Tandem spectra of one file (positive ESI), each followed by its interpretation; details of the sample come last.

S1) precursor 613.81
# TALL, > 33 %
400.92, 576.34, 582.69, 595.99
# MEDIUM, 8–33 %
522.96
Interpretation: Likely inorganic or metal-containing ion. (p = 0.65). Retention 2364 s. Collision energy 35.

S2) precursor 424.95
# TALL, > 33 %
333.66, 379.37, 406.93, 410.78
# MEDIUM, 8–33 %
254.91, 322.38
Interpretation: Likely inorganic or metal-containing ion. (p = 0.65). Retention 2364 s. Collision energy 35.

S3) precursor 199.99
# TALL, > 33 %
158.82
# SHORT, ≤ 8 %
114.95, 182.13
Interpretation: Likely inorganic or metal-containing ion. (p = 0.65). Retention 2366 s. Collision energy 35.

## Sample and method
Acquired on: LTQ-FT (Thermo Fisher Scientific)
Run details: blank or medium control
Project: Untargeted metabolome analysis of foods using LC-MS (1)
